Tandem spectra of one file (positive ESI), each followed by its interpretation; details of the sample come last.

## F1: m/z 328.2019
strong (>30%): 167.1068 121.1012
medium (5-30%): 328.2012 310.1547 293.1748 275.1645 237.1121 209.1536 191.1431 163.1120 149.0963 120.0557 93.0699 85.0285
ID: Best ion formula, uncertain: C19H26N3O2+. This ion alone may not settle the call. Confidence 0.75. tR 481 s.

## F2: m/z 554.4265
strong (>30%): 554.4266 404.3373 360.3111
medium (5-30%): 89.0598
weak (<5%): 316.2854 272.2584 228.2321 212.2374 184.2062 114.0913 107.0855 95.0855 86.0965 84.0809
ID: Fragment formulas: 404.3373 C22H46NO5+, 360.3111 C20H42NO4+, 228.2321 C14H30NO+, 89.0598 C4H9O2+. Likely formula C28H59NO9 ([M+H]+, ion C28H60NO9+). Confidence 0.77. tR 468 s.
Structure candidates for C28H59NO9 [M+H]+, most likely first: 0.21 CCCCCCCCCCN(CCOCCOCCOCCO)CCOCCOCCOCCOCCO (in silico); 0.79 none of these

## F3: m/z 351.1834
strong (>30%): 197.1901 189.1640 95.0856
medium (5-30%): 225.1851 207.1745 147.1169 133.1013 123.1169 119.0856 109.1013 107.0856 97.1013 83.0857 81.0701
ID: Small ions: 133.1013 C10H13+, 123.1169 C9H15+, 109.1013 C8H13+, 95.0856 C7H11+, 81.0701 C6H9+. tR 452 s.

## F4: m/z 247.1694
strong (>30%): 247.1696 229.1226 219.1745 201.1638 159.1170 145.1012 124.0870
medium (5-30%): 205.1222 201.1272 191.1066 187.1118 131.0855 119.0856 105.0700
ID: Precursor loses CO to 219.1745, CH2O2 to 201.1638, C2H6O to 201.1272, C4H8 to 191.1066. Fragment formulas: 219.1745 C15H23O+, 201.1638 C15H21+, 187.1118 C13H15O+, 159.1170 C12H15+, 145.1012 C11H13+, 105.0700 C8H9+. The ion is C16H23O2+. Confidence 1.00. tR 467 s.

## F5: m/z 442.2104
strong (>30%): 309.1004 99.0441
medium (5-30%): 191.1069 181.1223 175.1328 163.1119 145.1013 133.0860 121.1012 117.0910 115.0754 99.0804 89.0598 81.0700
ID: Small ions: 163.1119 C11H15O+, 117.0910 C6H13O2+, 99.0804 C6H11O+, 99.0441 C5H7O2+, 89.0598 C4H9O2+. Often a marker: 89.0598 (polyethylene glycol unit); isomers are possible. Candidate ion formulas, none certain: C18H36NO9S+ 0.38. tR 444 s.

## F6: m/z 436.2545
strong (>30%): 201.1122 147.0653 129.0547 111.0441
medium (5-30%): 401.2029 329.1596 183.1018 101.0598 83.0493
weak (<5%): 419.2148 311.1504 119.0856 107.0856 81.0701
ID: Peaks explained: 201.1122 C10H17O4+, 129.0547 C6H9O3+. [M+NH4]+ of C20H34O9; best candidate, uncertain: (AA-BD)2 linear, O=C(O)CCCCC(=O)OCCCCOC(=O)CCCCC(=O)OCCCCO. Likely class: Hydroxy acids and derivatives. Confidence 0.61. tR 449 s.
Structure candidates for C20H34O9 [M+NH4]+, most likely first: 0.61 (AA-BD)2 linear, O=C(O)CCCCC(=O)OCCCCOC(=O)CCCCC(=O)OCCCCO; 0.39 none of these

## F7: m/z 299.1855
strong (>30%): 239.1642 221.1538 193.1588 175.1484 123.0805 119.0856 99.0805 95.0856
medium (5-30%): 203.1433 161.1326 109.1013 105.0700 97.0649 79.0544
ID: Precursor loses C2H4O2 to 239.1642. Peaks explained: 221.1538 C14H21O2+, 193.1588 C13H21O+, 95.0856 C7H11+. Likely formula C16H26O5 ([M+H]+, ion C16H27O5+). Confidence 0.81. tR 472 s.

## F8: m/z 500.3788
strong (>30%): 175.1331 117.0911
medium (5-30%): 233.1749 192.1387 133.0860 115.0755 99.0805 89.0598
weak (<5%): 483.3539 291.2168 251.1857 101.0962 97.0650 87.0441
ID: Peaks explained: 233.1749 C12H25O4+, 175.1331 C9H19O3+, 133.0860 C6H13O3+, 117.0911 C6H13O2+, 115.0755 C6H11O2+, 89.0598 C4H9O2+. [M+NH4]+ of C24H50O9, probably PPG (8), CC(O)COC(C)COC(C)COC(C)COC(C)COC(C)COC(C)COC(C)CO. Confidence 0.74. tR 478 s.
Structure candidates for C24H50O9 [M+NH4]+, most likely first: 0.74 PPG (8), CC(O)COC(C)COC(C)COC(C)COC(C)COC(C)COC(C)COC(C)CO; 0.05 OCCCOCCCOCCCOCCCOCCCOCCCOCCCOCCCO; 0.04 CC(O)COC(C)COC(C)COC(C)COCC(C)OCC(C)OCC(C)OCC(C)O; 0.17 none of these

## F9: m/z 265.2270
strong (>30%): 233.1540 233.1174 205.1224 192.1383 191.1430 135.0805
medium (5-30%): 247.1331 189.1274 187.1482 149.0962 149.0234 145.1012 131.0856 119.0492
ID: Small ions: 149.0962 C10H13O+, 135.0805 C9H11O+. tR 479 s.

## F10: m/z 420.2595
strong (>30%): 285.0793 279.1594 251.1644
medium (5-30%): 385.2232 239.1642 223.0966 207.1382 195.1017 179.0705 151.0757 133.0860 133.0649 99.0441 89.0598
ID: Precursor loses H2O + NH3 to 385.2232. The ion is C20H38NO8+. This ion alone may not settle the call. Much of the strong signal is not assigned to this ion. tR 458 s.

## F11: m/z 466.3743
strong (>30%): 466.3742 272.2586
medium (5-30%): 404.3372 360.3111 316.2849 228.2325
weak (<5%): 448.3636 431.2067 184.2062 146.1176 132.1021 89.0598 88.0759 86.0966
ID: Precursor loses H2O to 448.3636. Fragment formulas: 272.2586 C16H34NO2+, 228.2325 C14H30NO+. Best ion formula, uncertain: C24H52NO7+. Confidence 0.51. tR 460 s.
Structure candidates for C24H51NO7 [M+H]+, most likely first: 0.10 CCCCCCCCCCN(CCOCCO)CCOCCOCCOCCOCCO (in silico); 0.90 none of these

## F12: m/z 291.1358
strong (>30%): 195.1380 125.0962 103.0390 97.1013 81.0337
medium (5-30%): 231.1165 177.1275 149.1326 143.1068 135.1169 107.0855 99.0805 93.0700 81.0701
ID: Small ions: 125.0962 C8H13O+, 103.0390 C4H7O3+, 99.0805 C6H11O+, 97.1013 C7H13+, 81.0337 C5H5O+. Candidate ion formulas, none certain: C13H24O5P+ 0.31. tR 455 s.

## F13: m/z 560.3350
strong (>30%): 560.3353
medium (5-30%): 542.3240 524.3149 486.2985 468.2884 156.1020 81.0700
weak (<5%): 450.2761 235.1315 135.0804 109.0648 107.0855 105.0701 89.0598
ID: Precursor loses H2O to 542.3240, 2 H2O to 524.3149. Candidate ion formulas, none certain: C28H51NO8P+ 0.89. Top candidate: [M+H]+ of C28H50NO8P. Under C28H51NO8P+: peaks explained: 542.3240 C28H49NO7P+, 524.3149 C28H47NO6P+, 486.2985 C25H45NO6P+, 468.2884 C25H43NO5P+, 156.1020 C8H14NO2+, 81.0700 C6H9+. tR 463 s.

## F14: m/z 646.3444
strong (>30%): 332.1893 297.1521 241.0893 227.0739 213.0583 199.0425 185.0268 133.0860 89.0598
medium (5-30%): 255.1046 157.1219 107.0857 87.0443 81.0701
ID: Small ions: 157.1219 C9H17O2+, 133.0860 C6H13O3+, 89.0598 C4H9O2+, 87.0443 C4H7O2+, 81.0701 C6H9+. Often a marker: 133.0860 (polyethylene glycol unit), 89.0598 (polyethylene glycol unit); isomers are possible. tR 458 s.

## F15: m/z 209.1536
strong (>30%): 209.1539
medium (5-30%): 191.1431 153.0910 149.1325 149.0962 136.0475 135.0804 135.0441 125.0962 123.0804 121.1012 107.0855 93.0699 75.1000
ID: Precursor loses H2O to 191.1431, C4H8 to 153.0910, C2H4O2 to 149.1325. Fragments: 153.0910 C9H13O2+, 135.0804 C9H11O+. Likely formula C13H20O2 ([M+H]+, ion C13H21O2+). Confidence 0.92. tR 447 s.

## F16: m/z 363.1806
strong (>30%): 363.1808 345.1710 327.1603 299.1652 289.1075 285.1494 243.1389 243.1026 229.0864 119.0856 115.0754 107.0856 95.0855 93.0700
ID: Precursor loses H2O to 345.1710, 2 H2O to 327.1603, CH2O2 + H2O to 299.1652. Fragments: 229.0864 C14H13O3+, 115.0754 C6H11O2+, 95.0855 C7H11+. Likely formula C20H26O6 ([M+H]+, ion C20H27O6+). Confidence 0.83. tR 454 s.

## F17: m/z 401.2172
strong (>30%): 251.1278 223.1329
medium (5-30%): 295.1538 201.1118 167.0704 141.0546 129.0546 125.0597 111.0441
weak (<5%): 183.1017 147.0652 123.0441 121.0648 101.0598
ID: Fragment formulas: 251.1278 C14H19O4+, 223.1329 C13H19O3+, 201.1118 C10H17O4+, 167.0704 C9H11O3+. Likely formula C20H32O8 ([M+H]+, ion C20H33O8+). Confidence 0.74. tR 450 s.

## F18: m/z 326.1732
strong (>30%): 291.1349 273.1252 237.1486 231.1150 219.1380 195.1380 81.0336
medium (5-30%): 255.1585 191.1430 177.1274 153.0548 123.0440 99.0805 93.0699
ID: Small ions: 153.0548 C8H9O3+, 123.0440 C7H7O2+, 99.0805 C6H11O+, 93.0699 C7H9+, 81.0336 C5H5O+. tR 454 s.

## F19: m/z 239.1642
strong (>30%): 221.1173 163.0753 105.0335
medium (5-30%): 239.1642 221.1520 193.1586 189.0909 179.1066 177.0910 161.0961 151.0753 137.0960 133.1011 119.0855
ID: Main product ions: 179.1066 C11H15O2+, 177.0910 C11H13O2+, 161.0961 C11H13O+, 137.0960 C9H13O+, 133.1011 C10H13+, 105.0335 C7H5O+. Likely formula C14H22O3 ([M+H]+, ion C14H23O3+). Confidence 0.80. tR 447 s.

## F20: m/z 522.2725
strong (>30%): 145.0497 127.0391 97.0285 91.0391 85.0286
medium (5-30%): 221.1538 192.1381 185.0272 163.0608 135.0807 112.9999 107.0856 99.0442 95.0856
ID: Fragment formulas: 221.1538 C14H21O2+, 145.0497 C6H9O4+, 127.0391 C6H7O3+, 97.0285 C5H5O2+, 91.0391 C3H7O3+, 85.0286 C4H5O2+. Likely formula C24H40O9S ([M+NH4]+, ion C24H44NO9S+). Confidence 0.86. tR 480 s.

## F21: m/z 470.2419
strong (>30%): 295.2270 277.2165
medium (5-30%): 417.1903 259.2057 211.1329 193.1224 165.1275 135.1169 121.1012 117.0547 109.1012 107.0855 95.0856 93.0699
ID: Small ions: 135.1169 C10H15+, 117.0547 C5H9O3+, 109.1012 C8H13+, 107.0855 C8H11+, 95.0856 C7H11+. Candidate ion formulas, none certain: C20H40NO9S+ 0.23. tR 461 s.

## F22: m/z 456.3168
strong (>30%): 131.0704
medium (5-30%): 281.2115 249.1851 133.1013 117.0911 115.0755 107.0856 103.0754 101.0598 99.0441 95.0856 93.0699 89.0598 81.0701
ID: Likely formula C21H42O9 ([M+NH4]+, ion C21H46NO9+). A better scan would help confirm this. Confidence 0.77. tR 446 s.
Structure candidates for C21H42O9 [M+NH4]+, most likely first: 0.14 CC(O)COC(C)COC(C)COC(C)COC(C)COC(C)COC(C)C(=O)O (in silico); 0.03 CC(O)COC(C)COC(C)COC(C)COC(C)COC(C)COCCC(=O)O; 0.83 none of these

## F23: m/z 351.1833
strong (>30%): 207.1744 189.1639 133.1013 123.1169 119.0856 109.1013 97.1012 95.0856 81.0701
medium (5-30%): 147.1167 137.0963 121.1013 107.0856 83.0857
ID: Candidate ion formulas, none certain: C19H28ClN2O2+ 0.51. Top candidate: [M+H]+ of C19H27ClN2O2. Under C19H28ClN2O2+: fragments: 189.1639 C14H21+, 95.0856 C7H11+. tR 475 s.

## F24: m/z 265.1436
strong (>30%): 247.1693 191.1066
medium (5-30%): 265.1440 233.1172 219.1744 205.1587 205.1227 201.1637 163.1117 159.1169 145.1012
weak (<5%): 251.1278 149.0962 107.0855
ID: Fragment formulas: 191.1066 C12H15O2+, 159.1169 C12H15+, 145.1012 C11H13+. Likely formula C15H20O4 ([M+H]+, ion C15H21O4+). Confidence 0.72. tR 467 s.

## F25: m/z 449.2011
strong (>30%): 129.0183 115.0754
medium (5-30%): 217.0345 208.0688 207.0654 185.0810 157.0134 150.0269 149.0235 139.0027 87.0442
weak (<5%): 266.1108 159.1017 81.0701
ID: Likely formula C20H32O11 ([M+H]+, ion C20H33O11+). Confidence 0.86. tR 475 s.

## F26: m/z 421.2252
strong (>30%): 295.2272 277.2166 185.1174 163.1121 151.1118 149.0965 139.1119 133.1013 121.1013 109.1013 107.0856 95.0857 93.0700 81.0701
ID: Candidate ion formulas, none certain: C20H37O7S+ 0.86. Top candidate: [M+H]+ of C20H36O7S. Under C20H37O7S+: assigned ions: 295.2272 C18H31O3+, 277.2166 C18H29O2+, 185.1174 C10H17O3+, 95.0857 C7H11+, 93.0700 C7H9+, 81.0701 C6H9+. tR 453 s.

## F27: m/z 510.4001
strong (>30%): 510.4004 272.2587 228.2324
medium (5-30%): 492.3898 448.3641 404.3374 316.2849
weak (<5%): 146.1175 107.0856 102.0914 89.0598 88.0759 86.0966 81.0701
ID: Precursor loses H2O to 492.3898. Likely formula C26H55NO8 ([M+H]+, ion C26H56NO8+). A better scan would help confirm this. Confidence 0.72. tR 462 s.
Structure candidates for C26H55NO8 [M+H]+, most likely first: 0.36 CCCCCCCCCCN(CCOCCOCCOCCO)CCOCCOCCOCCO; 0.64 none of these

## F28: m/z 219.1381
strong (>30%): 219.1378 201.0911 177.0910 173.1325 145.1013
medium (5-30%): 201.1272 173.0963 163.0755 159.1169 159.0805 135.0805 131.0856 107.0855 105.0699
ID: Precursor loses C3H6 to 177.0910, CH2O2 to 173.1325, C2H6O to 173.0963, C2H4O2 to 159.1169. Fragments: 177.0910 C11H13O2+, 173.1325 C13H17+, 145.1013 C11H13+, 131.0856 C10H11+. The ion is C14H19O2+. Confidence 1.00. tR 464 s.

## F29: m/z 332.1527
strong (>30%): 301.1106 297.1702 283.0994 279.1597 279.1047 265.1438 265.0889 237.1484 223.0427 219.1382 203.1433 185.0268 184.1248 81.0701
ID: Precursor loses CH5N to 301.1106. Likely formula C15H22O5S ([M+NH4]+, ion C15H26NO5S+). A better scan would help confirm this. Confidence 0.79. tR 449 s.

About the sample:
Source given for the study: environmental samples
Instrument: Q Exactive
Study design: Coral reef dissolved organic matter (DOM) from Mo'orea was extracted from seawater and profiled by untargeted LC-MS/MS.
Setting: coral reef, Mo'orea
Method: Q Exactive LC-MS/MS, PPL extract
Material: seawater DOM (PPL extract)
Study: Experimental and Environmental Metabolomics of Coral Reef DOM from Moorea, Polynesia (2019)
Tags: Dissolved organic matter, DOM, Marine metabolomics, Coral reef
